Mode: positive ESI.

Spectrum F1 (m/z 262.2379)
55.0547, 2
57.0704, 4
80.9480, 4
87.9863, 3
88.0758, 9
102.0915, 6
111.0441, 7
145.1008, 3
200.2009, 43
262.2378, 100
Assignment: [M+H]+ of C14H31NO3; best candidate, uncertain: 2-[2-(2-hydroxyethoxy)ethyl-octylamino]ethanol, CCCCCCCCN(CCO)CCOCCO. Estimated probability 0.65. Retention time: 3.0 min.
Annotated peaks: 262.2378 precursor; 200.2009 C12H26NO+ loss of C2H6O2; 102.0915 C5H12NO+ loss of C9H20O2; 88.0758 C4H10NO+ loss of C10H22O2; 57.0704 C4H9+; 55.0547 C4H7+
Ranked candidates for C14H31NO3 [M+H]+: 2-[2-(2-hydroxyethoxy)ethyl-octylamino]ethanol, CCCCCCCCN(CCO)CCOCCO 0.65; not listed 0.35

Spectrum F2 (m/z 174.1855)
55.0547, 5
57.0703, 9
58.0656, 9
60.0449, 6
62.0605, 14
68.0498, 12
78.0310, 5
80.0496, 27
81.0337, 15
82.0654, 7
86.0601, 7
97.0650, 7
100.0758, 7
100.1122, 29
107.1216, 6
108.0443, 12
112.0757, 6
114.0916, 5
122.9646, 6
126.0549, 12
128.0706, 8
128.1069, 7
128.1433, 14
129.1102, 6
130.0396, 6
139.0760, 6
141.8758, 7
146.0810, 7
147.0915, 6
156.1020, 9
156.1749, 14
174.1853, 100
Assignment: C10H24NO+; most likely C10H23NO as [M+H]+. No structure assigned. Retention time: 2.9 min.

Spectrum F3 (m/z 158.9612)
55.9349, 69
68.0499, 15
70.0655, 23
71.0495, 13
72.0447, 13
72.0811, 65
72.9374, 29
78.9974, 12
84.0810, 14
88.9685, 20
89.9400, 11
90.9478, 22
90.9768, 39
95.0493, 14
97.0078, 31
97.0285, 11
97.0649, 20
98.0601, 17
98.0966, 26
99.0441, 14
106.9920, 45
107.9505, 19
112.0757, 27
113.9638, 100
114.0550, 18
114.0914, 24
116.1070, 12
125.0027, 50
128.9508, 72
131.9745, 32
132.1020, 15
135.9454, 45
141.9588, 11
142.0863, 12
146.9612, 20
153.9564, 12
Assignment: Likely inorganic or metal-containing ion. Estimated probability 0.80. Retention time: 2.9 min.

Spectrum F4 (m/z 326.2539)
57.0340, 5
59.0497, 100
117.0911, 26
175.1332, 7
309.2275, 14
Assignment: [M+NH4]+ of C15H32O6, probably PPG (5), CC(O)COC(C)COC(C)COC(C)COC(C)CO. Estimated probability 0.71. Retention time: 2.9 min.
Annotated peaks: 309.2275 C15H33O6+ loss of NH3; 175.1332 C9H19O3+ loss of C6H17NO3; 117.0911 C6H13O2+; 59.0497 C3H7O+; 57.0340 C3H5O+
Ranked candidates for C15H32O6 [M+NH4]+: PPG (5), CC(O)COC(C)COC(C)COC(C)COC(C)CO 0.71; OCCCOCCCOCCCOCCCOCCCO 0.09; CC(O)COCC(C)OC(C)COCC(C)OC(C)CO 0.03; not listed 0.17

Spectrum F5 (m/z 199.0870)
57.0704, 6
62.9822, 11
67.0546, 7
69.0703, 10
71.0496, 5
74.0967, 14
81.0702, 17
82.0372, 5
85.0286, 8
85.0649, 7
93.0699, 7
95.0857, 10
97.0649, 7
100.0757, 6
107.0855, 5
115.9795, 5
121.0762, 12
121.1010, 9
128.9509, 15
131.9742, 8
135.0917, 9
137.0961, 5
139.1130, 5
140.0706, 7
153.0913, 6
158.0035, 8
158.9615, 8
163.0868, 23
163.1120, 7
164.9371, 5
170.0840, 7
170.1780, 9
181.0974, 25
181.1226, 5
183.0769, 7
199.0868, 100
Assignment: Tentative composition C12H11N2O+. A better scan would help confirm this. Retention time: 3.1 min.

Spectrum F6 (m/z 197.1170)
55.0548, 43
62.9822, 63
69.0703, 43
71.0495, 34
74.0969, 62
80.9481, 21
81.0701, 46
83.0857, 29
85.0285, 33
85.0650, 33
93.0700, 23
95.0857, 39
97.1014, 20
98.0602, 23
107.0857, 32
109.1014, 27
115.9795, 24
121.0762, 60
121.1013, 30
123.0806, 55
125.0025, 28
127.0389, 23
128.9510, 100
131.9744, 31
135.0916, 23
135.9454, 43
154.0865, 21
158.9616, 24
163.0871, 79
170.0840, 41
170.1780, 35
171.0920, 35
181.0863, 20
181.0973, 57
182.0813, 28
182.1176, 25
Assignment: Tentative composition C11H17O3+. A better scan would help confirm this. Some main peaks are unassigned, so the spectrum may be mixed. Retention time: 2.9 min.

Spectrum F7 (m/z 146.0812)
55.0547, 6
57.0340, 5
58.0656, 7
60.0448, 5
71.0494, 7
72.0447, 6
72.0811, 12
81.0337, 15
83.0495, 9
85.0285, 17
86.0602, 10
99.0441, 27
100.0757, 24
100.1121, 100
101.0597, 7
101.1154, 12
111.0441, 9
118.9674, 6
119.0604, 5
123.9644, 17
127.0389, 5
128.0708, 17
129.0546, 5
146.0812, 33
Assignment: Composition C6H12NO3+; not identified further. Retention time: 3.1 min.

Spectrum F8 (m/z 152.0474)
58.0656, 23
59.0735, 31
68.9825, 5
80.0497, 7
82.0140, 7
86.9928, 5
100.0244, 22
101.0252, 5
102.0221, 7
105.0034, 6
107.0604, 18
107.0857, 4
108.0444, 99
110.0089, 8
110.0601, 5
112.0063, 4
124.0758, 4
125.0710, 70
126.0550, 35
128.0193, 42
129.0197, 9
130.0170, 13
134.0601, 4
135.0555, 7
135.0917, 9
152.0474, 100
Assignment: Tentative composition C6H11KNO+. Another ion of the same compound would help confirm this. Some main peaks are unassigned, so the spectrum may be mixed. Retention time: 3.0 min.

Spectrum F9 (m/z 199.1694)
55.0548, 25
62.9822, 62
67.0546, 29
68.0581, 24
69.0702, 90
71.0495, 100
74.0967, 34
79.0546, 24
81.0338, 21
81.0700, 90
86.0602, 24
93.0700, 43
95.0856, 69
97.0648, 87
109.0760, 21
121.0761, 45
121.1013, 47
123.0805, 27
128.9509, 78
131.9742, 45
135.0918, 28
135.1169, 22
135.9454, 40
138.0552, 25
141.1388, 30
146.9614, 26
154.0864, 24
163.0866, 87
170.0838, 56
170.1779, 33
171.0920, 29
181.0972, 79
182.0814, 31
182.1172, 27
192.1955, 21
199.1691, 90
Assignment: C12H23O2+; most likely C12H22O2 as [M+H]+. No structure assigned. Retention time: 3.0 min.

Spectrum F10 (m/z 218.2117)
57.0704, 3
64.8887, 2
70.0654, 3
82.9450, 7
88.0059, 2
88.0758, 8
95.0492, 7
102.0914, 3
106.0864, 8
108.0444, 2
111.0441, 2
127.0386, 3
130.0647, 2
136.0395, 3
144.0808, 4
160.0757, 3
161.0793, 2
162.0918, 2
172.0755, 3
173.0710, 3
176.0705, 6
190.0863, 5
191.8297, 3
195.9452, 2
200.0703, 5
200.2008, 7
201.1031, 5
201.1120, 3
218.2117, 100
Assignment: Composition C12H28NO2+; not identified further. Retention time: 3.0 min.

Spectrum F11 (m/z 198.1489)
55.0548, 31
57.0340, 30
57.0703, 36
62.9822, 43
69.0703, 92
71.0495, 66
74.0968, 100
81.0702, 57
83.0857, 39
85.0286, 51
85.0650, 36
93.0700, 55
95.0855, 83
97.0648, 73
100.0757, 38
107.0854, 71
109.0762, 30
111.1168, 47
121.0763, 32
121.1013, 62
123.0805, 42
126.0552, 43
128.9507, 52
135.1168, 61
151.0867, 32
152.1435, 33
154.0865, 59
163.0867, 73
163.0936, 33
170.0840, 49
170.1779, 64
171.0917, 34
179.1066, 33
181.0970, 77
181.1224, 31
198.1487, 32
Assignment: Tentative composition C11H20NO2+. Estimated probability 0.81. Retention time: 3.1 min.
Annotated peaks: 198.1487 precursor; 181.1224 C11H17O2+ loss of NH3; 154.0865 C8H12NO2+ loss of C3H8; 152.1435 C10H18N+ loss of CH2O2; 135.1168 C10H15+ loss of CH5NO2; 126.0552 C6H8NO2+ loss of C5H12; 123.0805 C8H11O+ loss of C3H9NO; 121.1013 C9H13+ loss of C2H7NO2; 111.1168 C8H15+ loss of C3H5NO2; 107.0854 C8H11+ loss of C3H9NO2; 100.0757 C5H10NO+ loss of C6H10O; 97.0648 C6H9O+ loss of C5H11NO; 95.0855 C7H11+ loss of C4H9NO2; 93.0700 C7H9+ loss of C4H11NO2; 85.0650 C5H9O+ loss of C6H11NO; 85.0286 C4H5O2+ loss of C7H15N; 83.0857 C6H11+ loss of C5H9NO2; 81.0702 C6H9+ loss of C5H11NO2; 74.0968 C4H12N+ loss of C7H8O2; 71.0495 C4H7O+ loss of C7H13NO; 69.0703 C5H9+ loss of C6H11NO2; 57.0703 C4H9+ loss of C7H11NO2; 57.0340 C3H5O+ loss of C8H15NO; 55.0548 C4H7+ loss of C7H13NO2

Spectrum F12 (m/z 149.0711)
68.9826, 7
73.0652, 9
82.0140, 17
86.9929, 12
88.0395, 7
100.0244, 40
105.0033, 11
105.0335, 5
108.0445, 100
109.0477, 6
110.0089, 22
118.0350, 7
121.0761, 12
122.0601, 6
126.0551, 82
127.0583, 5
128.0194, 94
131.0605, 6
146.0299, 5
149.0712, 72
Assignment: Tentative composition C8H9N2O+. A better scan would help confirm this. Some main peaks are unassigned, so the spectrum may be mixed. Retention time: 3.1 min.

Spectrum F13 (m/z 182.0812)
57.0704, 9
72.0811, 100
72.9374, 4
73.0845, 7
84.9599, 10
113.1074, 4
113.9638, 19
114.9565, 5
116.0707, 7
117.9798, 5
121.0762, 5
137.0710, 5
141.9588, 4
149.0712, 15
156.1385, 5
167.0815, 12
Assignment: Tentative composition C9H12NO3+. Another ion of the same compound would help confirm this. Retention time: 3.0 min.

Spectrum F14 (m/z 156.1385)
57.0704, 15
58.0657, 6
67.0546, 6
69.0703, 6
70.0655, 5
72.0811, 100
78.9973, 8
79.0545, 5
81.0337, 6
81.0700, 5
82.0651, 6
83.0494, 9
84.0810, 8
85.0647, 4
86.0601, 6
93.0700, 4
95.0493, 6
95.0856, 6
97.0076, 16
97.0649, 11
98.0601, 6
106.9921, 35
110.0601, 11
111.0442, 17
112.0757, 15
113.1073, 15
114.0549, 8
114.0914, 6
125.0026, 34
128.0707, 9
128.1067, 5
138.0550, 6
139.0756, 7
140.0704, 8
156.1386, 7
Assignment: C9H18NO+; most likely C9H17NO as [M+H]+. No structure assigned. Estimated probability 0.84. Retention time: 3.0 min.
Annotated peaks: 156.1386 precursor; 128.1067 C7H14NO+ loss of C2H4; 114.0914 C6H12NO+ loss of C3H6; 112.0757 C6H10NO+ loss of C3H8; 98.0601 C5H8NO+ loss of C4H10; 97.0649 C6H9O+ loss of C3H9N; 95.0856 C7H11+ loss of C2H7NO; 93.0700 C7H9+ loss of C2H9NO; 86.0601 C4H8NO+ loss of C5H10; 85.0647 C5H9O+ loss of C4H9N; 84.0810 C5H10N+ loss of C4H8O; 83.0494 C5H7O+ loss of C4H11N; 82.0651 C5H8N+ loss of C4H10O; 81.0700 C6H9+ loss of C3H9NO; 81.0337 C5H5O+ loss of C4H13N; 79.0545 C6H7+ loss of C3H11NO; 72.0811 C4H10N+ loss of C5H8O; 70.0655 C4H8N+ loss of C5H10O; 69.0703 C5H9+ loss of C4H9NO; 67.0546 C5H7+ loss of C4H11NO; 58.0657 C3H8N+ loss of C6H10O; 57.0704 C4H9+ loss of C5H9NO

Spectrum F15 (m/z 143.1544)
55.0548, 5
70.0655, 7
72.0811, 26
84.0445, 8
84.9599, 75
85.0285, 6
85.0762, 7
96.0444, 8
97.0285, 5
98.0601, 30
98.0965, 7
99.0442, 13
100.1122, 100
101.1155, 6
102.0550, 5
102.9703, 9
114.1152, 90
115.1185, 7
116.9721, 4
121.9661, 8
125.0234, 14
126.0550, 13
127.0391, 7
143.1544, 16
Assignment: C8H19N2+; most likely C8H18N2 as [M+H]+. No structure assigned. Estimated probability 0.81. Retention time: 3.1 min.
Annotated peaks: 143.1544 precursor; 100.1122 C6H14N+ loss of C2H5N; 98.0965 C6H12N+ loss of C2H7N; 85.0762 C4H9N2+ loss of C4H10; 72.0811 C4H10N+ loss of C4H9N; 70.0655 C4H8N+ loss of C4H11N; 55.0548 C4H7+ loss of C4H12N2

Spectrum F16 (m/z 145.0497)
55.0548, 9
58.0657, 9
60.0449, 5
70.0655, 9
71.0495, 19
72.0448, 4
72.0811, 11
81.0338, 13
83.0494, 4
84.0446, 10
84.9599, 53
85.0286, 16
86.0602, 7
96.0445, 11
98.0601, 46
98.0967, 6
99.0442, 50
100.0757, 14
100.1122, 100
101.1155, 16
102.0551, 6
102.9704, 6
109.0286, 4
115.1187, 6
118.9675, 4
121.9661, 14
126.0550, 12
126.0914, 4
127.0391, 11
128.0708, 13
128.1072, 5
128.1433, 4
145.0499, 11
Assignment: Composition C6H9O4+; not identified further. A better scan would help confirm this. Some main peaks are unassigned, so the spectrum may be mixed. Retention time: 2.9 min.

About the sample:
MS platform: Q Exactive
Study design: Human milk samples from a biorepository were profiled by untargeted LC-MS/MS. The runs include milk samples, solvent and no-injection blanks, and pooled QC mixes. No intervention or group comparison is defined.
Run details: method: solvent blank; run type: blank
